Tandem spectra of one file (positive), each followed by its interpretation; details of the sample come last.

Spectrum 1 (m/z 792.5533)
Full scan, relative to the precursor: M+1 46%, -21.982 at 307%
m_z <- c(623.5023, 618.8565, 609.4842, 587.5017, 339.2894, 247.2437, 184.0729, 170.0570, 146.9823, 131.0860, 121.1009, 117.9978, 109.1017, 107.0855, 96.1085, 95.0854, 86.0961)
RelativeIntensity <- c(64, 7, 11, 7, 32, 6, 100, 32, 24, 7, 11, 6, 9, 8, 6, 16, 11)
ann <- c("C41H67O4+ (C4H12NO4P lost)", NA, "C33H70O7P+ (C12H9NO lost)", "C38H67O4+", "C21H39O3+", NA, "C5H15NO4P+", "C4H13NO4P+", NA, "C10H11+", "C9H13+", NA, "C8H13+", "C8H11+", NA, "C7H11+", "C5H12N+")
Best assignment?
Ion C45H79NO8P+, likely [M+H]+ of C45H78NO8P; structure open. Observed at 10.1 min. CE 30.
Possible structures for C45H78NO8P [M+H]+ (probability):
- PE-NMe2(18:2(9Z,12Z)/20:4(5Z,8Z,11Z,14Z)), CCCCCC=CCC=CCC=CCC=CCCCC(=O)OC(COC(=O)CCCCCCCC=CCC=CCCCCC)COP(=O)(O)OCCN(C)C 25%
- PE-NMe2(20:4(5Z,8Z,11Z,14Z)/18:2(9Z,12Z)), CCCCCC=CCC=CCC=CCC=CCCCC(=O)OCC(COP(=O)(O)OCCN(C)C)OC(=O)CCCCCCCC=CCC=CCCCCC 23%
- other 52%

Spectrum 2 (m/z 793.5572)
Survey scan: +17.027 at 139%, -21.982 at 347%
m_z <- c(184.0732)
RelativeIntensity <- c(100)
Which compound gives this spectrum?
Tentatively PE-NMe2(20:5(5Z,8Z,11Z,14Z,17Z)/18:1(11Z)), CCC=CCC=CCC=CCC=CCC=CCCCC(=O)OCC(COP(=O)(O)OCCN(C)C)OC(=O)CCCCCCCCCC=CCCCCCC or a related isomer (C45H78NO8P, [M+H]+). The selected precursor is its M+1 isotope peak. Observed at 10.1 min. CE 30.

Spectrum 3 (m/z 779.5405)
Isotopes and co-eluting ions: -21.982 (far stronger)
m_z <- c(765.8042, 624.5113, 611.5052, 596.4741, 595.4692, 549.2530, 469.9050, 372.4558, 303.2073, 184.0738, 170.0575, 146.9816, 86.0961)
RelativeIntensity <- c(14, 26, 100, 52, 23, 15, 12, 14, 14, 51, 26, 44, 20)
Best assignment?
A weak lead: PC 36:6, C44H76NO8P, [M+H]+. The selected precursor is its M+1 isotope peak. Observed at 10.1 min. CE 30.

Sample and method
Organism: Caenorhabditis elegans
MS platform: Thermo Orbitrap ID-X Tribrid
Run details: material: whole worms (day 1 adults); method: positive mode lipidomics, C18; genotype: wild type; time: day 1 adult; medium: NGM plates with OP50, 51 mM NaCl; sample source: C.Elegans tissue
Study: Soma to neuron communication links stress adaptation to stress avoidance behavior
